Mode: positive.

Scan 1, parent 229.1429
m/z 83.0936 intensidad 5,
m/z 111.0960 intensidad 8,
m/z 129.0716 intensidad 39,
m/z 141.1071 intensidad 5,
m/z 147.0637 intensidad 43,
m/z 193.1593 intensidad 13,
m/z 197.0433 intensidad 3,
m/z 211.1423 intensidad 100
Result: The ion is C12H21O4+. This scan alone may not settle the call. Much of the strong signal is not assigned to this ion. RT 0.4 min.

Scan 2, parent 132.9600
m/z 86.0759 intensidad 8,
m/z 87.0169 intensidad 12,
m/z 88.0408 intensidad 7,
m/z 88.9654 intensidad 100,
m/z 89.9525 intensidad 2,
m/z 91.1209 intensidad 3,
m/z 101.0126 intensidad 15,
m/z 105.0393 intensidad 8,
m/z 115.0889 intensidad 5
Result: Likely inorganic or metal-containing ion. This scan alone may not settle the call. Estimated probability 0.78. RT 0.4 min.

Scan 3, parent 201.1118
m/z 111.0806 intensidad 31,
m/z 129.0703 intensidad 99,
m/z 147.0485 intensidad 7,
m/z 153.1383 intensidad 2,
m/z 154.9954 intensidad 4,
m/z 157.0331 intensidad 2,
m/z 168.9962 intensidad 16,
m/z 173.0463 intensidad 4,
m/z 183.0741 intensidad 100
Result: Best ion formula, uncertain: C10H17O4+. This scan alone may not settle the call. Estimated probability 0.78. RT 0.4 min.
Annotated peaks: 111.0806 C7H11O+ (loss of C3H6O3); 129.0703 C10H9+ (loss of H8O4)

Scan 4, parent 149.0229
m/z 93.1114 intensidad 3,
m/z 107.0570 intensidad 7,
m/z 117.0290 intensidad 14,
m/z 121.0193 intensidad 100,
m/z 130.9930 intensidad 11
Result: Best ion formula, uncertain: C8H5O3+. This scan alone may not settle the call. Much of the strong signal is not assigned to this ion. RT 0.4 min.

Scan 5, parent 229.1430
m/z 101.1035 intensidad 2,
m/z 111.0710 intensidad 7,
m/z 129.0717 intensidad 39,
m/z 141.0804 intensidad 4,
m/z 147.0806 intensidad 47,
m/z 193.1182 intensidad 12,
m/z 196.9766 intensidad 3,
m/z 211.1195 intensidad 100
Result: The ion is C12H21O4+. This scan alone may not settle the call. Much of the strong signal is not assigned to this ion. RT 0.4 min.

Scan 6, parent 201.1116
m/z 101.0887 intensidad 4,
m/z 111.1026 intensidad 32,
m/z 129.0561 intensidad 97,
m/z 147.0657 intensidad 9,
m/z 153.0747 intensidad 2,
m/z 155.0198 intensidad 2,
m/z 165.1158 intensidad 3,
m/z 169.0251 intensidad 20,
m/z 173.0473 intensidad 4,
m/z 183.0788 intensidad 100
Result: Best ion formula, uncertain: C10H17O4+. This scan alone may not settle the call. RT 0.5 min.

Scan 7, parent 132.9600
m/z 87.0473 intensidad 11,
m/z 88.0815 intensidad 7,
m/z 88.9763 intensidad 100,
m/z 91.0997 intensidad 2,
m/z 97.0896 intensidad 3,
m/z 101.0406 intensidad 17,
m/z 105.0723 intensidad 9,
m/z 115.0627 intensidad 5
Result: Likely inorganic or metal-containing ion. This scan alone may not settle the call. Estimated probability 0.78. RT 0.4 min.

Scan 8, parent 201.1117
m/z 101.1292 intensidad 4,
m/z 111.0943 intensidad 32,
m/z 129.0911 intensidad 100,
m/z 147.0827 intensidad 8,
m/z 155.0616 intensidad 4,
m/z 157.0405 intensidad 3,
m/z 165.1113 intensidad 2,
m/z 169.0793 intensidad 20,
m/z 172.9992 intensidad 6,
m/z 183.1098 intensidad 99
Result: Best ion formula, uncertain: C10H17O4+. This scan alone may not settle the call. Much of the strong signal is not assigned to this ion. RT 0.5 min.

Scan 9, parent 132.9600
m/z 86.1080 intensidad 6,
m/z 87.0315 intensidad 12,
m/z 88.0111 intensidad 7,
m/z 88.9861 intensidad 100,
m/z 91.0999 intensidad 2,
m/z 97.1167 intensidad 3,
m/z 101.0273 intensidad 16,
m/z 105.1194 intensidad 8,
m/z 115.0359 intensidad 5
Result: Likely inorganic or metal-containing ion. This scan alone may not settle the call. Estimated probability 0.78. RT 0.5 min.

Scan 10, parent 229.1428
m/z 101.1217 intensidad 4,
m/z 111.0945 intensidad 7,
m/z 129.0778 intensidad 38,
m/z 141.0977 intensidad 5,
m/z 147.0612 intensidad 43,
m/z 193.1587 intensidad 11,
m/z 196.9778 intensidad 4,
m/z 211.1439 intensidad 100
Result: The ion is C12H21O4+. This scan alone may not settle the call. Much of the strong signal is not assigned to this ion. RT 0.5 min.

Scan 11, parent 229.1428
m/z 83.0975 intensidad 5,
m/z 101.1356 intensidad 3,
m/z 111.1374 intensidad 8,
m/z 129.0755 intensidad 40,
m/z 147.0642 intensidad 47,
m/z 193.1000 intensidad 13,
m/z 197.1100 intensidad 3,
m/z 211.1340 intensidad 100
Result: Ion C12H21O4+, likely [M+H]+ of C12H20O4; structure open. Estimated probability 0.71. RT 0.5 min.
Annotated peaks: 147.0642 C6H11O4+ (loss of C6H10); 211.1340 C12H19O3+ (loss of H2O)

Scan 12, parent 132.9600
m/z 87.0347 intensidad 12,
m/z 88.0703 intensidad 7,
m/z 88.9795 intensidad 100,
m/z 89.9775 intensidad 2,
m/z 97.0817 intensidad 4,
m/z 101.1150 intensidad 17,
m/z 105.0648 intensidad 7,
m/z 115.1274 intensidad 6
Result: Likely inorganic or metal-containing ion. This scan alone may not settle the call. Estimated probability 0.78. RT 0.5 min.

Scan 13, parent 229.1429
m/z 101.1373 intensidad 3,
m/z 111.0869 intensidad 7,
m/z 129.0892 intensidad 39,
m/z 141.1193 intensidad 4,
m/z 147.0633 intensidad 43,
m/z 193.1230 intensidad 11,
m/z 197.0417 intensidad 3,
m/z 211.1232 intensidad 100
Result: The ion is C12H21O4+. This scan alone may not settle the call. Much of the strong signal is not assigned to this ion. RT 0.5 min.

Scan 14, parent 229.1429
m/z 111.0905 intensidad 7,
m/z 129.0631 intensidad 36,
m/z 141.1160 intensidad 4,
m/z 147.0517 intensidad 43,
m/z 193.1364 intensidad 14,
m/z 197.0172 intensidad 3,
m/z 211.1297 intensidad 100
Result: Best ion formula, uncertain: C12H21O4+. This scan alone may not settle the call. RT 0.5 min.

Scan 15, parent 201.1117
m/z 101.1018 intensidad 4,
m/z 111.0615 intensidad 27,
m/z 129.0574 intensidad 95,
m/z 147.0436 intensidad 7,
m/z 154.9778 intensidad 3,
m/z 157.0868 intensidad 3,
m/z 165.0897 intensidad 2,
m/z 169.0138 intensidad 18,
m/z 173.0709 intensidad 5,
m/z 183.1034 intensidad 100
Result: Best ion formula, uncertain: C10H17O4+. This scan alone may not settle the call. Much of the strong signal is not assigned to this ion. RT 0.5 min.

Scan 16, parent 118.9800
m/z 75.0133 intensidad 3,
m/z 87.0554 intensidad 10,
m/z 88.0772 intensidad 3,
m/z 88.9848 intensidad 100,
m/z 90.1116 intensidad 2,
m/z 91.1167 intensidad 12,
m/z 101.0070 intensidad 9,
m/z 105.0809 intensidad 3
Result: Likely inorganic or metal-containing ion. This scan alone may not settle the call. Estimated probability 0.78. RT 0.5 min.

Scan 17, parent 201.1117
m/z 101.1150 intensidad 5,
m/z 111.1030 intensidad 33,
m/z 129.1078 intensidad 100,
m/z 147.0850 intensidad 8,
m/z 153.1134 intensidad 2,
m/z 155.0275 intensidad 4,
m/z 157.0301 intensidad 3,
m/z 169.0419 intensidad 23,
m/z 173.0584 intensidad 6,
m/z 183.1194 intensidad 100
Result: Best ion formula, uncertain: C10H17O4+. This scan alone may not settle the call. Much of the strong signal is not assigned to this ion. RT 0.4 min.

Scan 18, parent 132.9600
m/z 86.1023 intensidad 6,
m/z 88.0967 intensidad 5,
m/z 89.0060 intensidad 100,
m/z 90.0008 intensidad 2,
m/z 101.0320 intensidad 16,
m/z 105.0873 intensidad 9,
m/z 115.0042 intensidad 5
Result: Likely inorganic or metal-containing ion. This scan alone may not settle the call. Estimated probability 0.78. RT 0.5 min.

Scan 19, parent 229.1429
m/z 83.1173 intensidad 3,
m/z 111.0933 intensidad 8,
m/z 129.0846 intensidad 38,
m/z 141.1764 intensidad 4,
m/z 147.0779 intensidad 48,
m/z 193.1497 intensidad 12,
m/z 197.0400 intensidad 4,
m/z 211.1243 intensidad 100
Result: Best ion formula, uncertain: C12H21O4+. This scan alone may not settle the call. Much of the strong signal is not assigned to this ion. RT 0.4 min.

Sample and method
Source: Homo sapiens
Acquired on: LTQ Orbitrap Velos (Thermo Scientific)
Material: maternal plasma
Title: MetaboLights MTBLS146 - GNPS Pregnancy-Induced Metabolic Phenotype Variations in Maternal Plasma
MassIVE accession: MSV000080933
